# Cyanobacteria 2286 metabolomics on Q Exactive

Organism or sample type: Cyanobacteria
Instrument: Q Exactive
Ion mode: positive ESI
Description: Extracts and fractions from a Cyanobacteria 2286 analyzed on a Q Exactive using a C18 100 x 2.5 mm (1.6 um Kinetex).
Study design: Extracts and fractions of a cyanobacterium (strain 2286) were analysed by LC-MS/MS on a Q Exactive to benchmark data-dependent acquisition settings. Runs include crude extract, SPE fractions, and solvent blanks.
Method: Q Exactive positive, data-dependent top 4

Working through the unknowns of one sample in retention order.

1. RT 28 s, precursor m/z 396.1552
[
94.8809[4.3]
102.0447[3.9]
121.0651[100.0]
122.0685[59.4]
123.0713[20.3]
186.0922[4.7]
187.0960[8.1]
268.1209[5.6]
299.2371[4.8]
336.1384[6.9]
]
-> Ranked ion formulas (unconfirmed): C21H22N3O5+ 0.42.

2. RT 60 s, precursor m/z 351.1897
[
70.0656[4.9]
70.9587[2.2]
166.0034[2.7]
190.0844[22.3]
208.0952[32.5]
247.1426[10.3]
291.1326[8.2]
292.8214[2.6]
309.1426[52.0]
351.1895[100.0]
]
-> C16H28N2NaO5+; most likely C16H28N2O5 as [M+Na]+. No structure assigned. Likely class: Carboxylic acids and derivatives.
Peaks:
m/z 351.1895 C16H28N2NaO5+ (precursor)
m/z 309.1426 C13H22N2NaO5+ (C3H6 lost)
m/z 291.1326 C13H20N2NaO4+ (C3H8O lost)
m/z 247.1426 C12H20N2NaO2+
m/z 208.0952 C9H15NNaO3+
m/z 190.0844 C9H13NNaO2+
m/z 70.0656 C4H8N+

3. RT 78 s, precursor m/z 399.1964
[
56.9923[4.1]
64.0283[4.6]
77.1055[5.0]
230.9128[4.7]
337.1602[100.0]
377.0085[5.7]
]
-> Likely COCN(CO)c1nc(N(COC)COC)nc(N(COC)COC)n1 (C14H28N6O6, [M+Na]+).
Peaks:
m/z 337.1602 C12H22N6NaO4+ (C2H6O2 lost)
Chance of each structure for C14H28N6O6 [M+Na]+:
COCN(CO)c1nc(N(COC)COC)nc(N(COC)COC)n1: 73%
other: 27%

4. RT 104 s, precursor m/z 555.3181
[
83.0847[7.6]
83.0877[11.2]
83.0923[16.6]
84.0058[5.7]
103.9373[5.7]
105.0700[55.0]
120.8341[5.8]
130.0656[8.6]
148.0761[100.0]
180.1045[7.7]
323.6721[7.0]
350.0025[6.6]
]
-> Low-mass fragments fit 130.0656 C9H8N+, 105.0700 C8H9+, 83.0847 C6H11+.

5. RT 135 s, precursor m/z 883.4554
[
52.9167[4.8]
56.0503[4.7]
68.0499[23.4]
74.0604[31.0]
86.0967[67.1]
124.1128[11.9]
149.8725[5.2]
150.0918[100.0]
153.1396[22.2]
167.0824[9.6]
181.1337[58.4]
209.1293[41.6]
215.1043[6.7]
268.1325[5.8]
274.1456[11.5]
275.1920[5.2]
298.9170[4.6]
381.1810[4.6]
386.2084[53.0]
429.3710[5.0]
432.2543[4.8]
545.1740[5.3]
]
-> Low-mass fragments fit 153.1396 C9H17N2+, 124.1128 C8H14N+, 86.0967 C5H12N+, 74.0604 C3H8NO+, 68.0499 C4H6N+. Possible markers: 86.0967 (leucine or isoleucine immonium).

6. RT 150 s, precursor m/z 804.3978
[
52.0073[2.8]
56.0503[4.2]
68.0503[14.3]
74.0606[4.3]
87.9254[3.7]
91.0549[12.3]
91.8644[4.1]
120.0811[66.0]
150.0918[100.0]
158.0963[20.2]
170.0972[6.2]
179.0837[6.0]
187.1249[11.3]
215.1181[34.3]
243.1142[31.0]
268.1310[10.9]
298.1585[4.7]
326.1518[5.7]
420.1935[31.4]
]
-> Low-mass fragments fit 170.0972 C12H12N+, 158.0963 C11H12N+, 120.0811 C8H10N+, 91.0549 C7H7+, 68.0503 C4H6N+. Possible markers: 120.0811 (phenylalanine immonium).

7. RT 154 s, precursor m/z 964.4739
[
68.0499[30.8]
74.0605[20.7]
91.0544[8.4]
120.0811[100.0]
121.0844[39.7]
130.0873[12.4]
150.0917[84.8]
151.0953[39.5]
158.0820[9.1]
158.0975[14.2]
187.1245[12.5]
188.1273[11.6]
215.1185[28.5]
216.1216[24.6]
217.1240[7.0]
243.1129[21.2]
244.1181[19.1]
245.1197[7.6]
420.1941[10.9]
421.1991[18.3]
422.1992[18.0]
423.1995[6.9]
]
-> Low-mass fragments fit 158.0975 C11H12N+, 158.0820 C7H12NO3+, 130.0873 C6H12NO2+, 120.0811 C8H10N+, 91.0544 C7H7+, 74.0605 C3H8NO+, 68.0499 C4H6N+. Possible markers: 120.0811 (phenylalanine immonium).

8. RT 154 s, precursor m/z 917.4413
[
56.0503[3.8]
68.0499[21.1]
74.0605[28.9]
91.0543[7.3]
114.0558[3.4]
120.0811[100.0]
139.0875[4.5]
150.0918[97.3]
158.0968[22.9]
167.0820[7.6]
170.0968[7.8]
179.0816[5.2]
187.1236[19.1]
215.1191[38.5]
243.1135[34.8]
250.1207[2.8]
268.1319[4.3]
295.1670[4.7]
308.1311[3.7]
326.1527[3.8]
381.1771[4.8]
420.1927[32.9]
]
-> Low-mass fragments fit 170.0968 C12H12N+, 158.0968 C11H12N+, 120.0811 C8H10N+, 91.0543 C7H7+, 74.0605 C3H8NO+, 68.0499 C4H6N+. Possible markers: 120.0811 (phenylalanine immonium).

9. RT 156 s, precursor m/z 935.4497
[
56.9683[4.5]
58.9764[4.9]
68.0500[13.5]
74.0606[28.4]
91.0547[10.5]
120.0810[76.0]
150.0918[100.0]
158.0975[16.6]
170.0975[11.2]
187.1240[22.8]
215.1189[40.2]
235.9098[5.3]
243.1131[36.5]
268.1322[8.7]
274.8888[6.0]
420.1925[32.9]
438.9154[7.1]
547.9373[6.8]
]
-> Low-mass fragments fit 170.0975 C12H12N+, 158.0975 C11H12N+, 120.0810 C8H10N+, 91.0547 C7H7+, 74.0606 C3H8NO+, 68.0500 C4H6N+. Possible markers: 120.0810 (phenylalanine immonium).

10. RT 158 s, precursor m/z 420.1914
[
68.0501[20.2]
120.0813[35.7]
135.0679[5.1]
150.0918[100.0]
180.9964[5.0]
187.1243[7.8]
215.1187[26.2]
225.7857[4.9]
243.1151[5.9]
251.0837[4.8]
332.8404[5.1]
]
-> C24H26N3O4+; most likely C24H25N3O4 as [M+H]+. No structure assigned.
Peaks:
m/z 215.1187 C13H15N2O+
m/z 187.1243 C12H15N2+
m/z 150.0918 C9H12NO+
m/z 120.0813 C8H10N+
m/z 68.0501 C4H6N+
Chance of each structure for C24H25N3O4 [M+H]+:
CN1C(=O)C(Cc2ccccc2)NC(=O)C2CC=CN2C(=O)C1Cc1ccc(O)cc1 (in silico): 16%
other: 84%

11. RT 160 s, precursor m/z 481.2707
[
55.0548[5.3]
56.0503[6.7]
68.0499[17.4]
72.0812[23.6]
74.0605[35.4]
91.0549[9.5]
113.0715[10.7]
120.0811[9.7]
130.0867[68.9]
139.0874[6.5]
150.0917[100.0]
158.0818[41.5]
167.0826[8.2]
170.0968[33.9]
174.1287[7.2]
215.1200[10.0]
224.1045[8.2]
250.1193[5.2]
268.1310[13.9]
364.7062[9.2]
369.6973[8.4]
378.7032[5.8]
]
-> Low-mass fragments fit 174.1287 C12H16N+, 170.0968 C12H12N+, 158.0818 C7H12NO3+, 139.0874 C7H11N2O+, 120.0811 C8H10N+, 113.0715 C5H9N2O+, 91.0549 C7H7+, 74.0605 C3H8NO+, 72.0812 C4H10N+, 68.0499 C4H6N+, 56.0503 C3H6N+, 55.0548 C4H7+. Ranked ion formulas (unconfirmed): C28H37N2O5+ 0.44.

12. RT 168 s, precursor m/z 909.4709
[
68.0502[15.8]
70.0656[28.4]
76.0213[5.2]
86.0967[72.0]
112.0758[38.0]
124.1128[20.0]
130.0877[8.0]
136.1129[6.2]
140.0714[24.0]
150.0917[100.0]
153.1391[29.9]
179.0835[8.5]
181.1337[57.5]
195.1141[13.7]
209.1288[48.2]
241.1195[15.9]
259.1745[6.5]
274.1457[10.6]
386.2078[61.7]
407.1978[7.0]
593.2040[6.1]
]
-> Low-mass fragments fit 153.1391 C9H17N2+, 140.0714 C7H10NO2+, 136.1129 C9H14N+, 124.1128 C8H14N+, 86.0967 C5H12N+, 70.0656 C4H8N+, 68.0502 C4H6N+. Possible markers: 86.0967 (leucine or isoleucine immonium), 70.0656 (proline immonium).

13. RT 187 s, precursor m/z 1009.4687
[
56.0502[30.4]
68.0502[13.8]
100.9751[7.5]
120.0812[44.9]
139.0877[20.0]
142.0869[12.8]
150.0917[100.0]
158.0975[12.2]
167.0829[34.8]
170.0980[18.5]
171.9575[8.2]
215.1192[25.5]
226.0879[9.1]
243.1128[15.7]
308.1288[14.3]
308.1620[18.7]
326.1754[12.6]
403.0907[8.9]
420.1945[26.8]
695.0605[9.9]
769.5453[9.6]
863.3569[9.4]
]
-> Low-mass fragments fit 158.0975 C11H12N+, 142.0869 C7H12NO2+, 139.0877 C7H11N2O+, 120.0812 C8H10N+, 68.0502 C4H6N+, 56.0502 C3H6N+. Possible markers: 120.0812 (phenylalanine immonium).

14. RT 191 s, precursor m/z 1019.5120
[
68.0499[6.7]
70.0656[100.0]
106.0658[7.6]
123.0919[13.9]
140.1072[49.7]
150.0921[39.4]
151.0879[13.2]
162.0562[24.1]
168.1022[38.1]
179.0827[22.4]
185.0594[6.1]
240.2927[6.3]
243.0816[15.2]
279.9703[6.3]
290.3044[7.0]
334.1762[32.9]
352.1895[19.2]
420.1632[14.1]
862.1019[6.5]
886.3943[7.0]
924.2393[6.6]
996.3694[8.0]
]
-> Low-mass fragments fit 150.0921 C9H12NO+, 123.0919 C7H11N2+, 106.0658 C7H8N+, 70.0656 C4H8N+, 68.0499 C4H6N+. Possible markers: 70.0656 (proline immonium).

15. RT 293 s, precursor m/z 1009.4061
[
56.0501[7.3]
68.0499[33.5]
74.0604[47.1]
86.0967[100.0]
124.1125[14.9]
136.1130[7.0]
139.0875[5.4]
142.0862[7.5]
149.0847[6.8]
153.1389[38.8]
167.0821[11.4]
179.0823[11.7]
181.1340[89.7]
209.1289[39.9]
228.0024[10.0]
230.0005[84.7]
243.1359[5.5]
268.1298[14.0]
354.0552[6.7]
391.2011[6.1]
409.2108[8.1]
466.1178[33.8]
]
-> Low-mass fragments fit 153.1389 C9H17N2+, 139.0875 C7H11N2O+, 136.1130 C9H14N+, 124.1125 C8H14N+, 86.0967 C5H12N+, 74.0604 C3H8NO+, 68.0499 C4H6N+, 56.0501 C3H6N+. Possible markers: 86.0967 (leucine or isoleucine immonium).

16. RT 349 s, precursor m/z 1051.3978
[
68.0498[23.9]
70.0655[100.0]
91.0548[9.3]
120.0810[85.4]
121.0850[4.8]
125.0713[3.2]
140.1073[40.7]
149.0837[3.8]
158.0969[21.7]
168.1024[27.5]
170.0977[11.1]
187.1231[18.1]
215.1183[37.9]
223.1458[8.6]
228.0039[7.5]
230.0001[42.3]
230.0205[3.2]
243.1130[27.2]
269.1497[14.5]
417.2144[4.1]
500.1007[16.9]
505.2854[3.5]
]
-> Low-mass fragments fit 170.0977 C12H12N+, 158.0969 C11H12N+, 120.0810 C8H10N+, 91.0548 C7H7+, 70.0655 C4H8N+, 68.0498 C4H6N+. Possible markers: 120.0810 (phenylalanine immonium), 70.0655 (proline immonium).

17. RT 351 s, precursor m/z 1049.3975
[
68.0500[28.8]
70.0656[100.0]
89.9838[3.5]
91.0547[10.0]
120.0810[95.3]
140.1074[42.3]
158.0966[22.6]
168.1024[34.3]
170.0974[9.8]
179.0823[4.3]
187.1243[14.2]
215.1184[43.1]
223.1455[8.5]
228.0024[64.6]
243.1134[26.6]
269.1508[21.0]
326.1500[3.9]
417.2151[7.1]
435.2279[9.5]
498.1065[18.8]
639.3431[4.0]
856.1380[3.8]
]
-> Low-mass fragments fit 170.0974 C12H12N+, 158.0966 C11H12N+, 120.0810 C8H10N+, 91.0547 C7H7+, 70.0656 C4H8N+, 68.0500 C4H6N+. Possible markers: 120.0810 (phenylalanine immonium), 70.0656 (proline immonium).

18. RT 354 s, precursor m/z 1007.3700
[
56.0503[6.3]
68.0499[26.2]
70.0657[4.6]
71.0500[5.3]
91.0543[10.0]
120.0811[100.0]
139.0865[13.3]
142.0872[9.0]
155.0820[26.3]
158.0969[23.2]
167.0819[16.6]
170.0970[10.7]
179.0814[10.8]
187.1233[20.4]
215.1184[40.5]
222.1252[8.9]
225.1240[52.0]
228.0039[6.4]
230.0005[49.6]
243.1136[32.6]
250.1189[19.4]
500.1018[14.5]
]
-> Low-mass fragments fit 170.0970 C12H12N+, 158.0969 C11H12N+, 142.0872 C7H12NO2+, 120.0811 C8H10N+, 91.0543 C7H7+, 71.0500 C4H7O+, 68.0499 C4H6N+, 56.0503 C3H6N+. Possible markers: 120.0811 (phenylalanine immonium).

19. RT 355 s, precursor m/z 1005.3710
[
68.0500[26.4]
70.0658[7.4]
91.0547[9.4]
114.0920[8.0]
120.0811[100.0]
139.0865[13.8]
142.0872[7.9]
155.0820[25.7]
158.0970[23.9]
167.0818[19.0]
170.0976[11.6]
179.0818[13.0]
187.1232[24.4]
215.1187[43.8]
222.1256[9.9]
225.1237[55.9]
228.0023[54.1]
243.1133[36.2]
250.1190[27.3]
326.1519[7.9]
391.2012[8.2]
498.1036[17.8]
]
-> Low-mass fragments fit 170.0976 C12H12N+, 158.0970 C11H12N+, 142.0872 C7H12NO2+, 120.0811 C8H10N+, 114.0920 C6H12NO+, 91.0547 C7H7+, 70.0658 C4H8N+, 68.0500 C4H6N+. Possible markers: 120.0811 (phenylalanine immonium).

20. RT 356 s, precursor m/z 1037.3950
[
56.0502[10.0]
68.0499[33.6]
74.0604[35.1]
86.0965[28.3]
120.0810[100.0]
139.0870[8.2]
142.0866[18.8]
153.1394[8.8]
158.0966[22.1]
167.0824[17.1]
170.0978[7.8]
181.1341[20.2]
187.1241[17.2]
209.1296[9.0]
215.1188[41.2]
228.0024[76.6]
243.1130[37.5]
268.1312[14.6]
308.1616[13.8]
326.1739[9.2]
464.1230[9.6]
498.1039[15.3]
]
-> Low-mass fragments fit 170.0978 C12H12N+, 158.0966 C11H12N+, 153.1394 C9H17N2+, 120.0810 C8H10N+, 86.0965 C5H12N+, 74.0604 C3H8NO+, 68.0499 C4H6N+, 56.0502 C3H6N+. Possible markers: 120.0810 (phenylalanine immonium), 86.0965 (leucine or isoleucine immonium).

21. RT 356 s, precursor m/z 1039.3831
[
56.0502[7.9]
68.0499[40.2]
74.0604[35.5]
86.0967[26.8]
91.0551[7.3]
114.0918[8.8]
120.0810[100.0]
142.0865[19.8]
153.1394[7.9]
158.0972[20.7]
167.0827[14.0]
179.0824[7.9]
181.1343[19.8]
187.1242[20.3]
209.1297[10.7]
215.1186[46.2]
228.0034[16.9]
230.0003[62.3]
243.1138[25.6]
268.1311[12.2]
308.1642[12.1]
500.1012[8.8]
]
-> Low-mass fragments fit 158.0972 C11H12N+, 153.1394 C9H17N2+, 120.0810 C8H10N+, 114.0918 C6H12NO+, 91.0551 C7H7+, 86.0967 C5H12N+, 74.0604 C3H8NO+, 68.0499 C4H6N+, 56.0502 C3H6N+. Possible markers: 120.0810 (phenylalanine immonium), 86.0967 (leucine or isoleucine immonium).

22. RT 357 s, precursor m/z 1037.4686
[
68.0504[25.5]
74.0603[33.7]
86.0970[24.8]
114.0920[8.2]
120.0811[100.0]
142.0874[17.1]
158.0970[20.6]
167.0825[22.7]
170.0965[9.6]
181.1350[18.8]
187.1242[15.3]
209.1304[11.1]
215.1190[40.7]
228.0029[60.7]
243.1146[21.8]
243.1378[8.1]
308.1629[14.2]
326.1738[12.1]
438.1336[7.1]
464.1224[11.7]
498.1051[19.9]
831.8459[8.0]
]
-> Low-mass fragments fit 170.0965 C12H12N+, 158.0970 C11H12N+, 142.0874 C7H12NO2+, 120.0811 C8H10N+, 114.0920 C6H12NO+, 86.0970 C5H12N+, 74.0603 C3H8NO+, 68.0504 C4H6N+. Possible markers: 120.0811 (phenylalanine immonium), 86.0970 (leucine or isoleucine immonium).
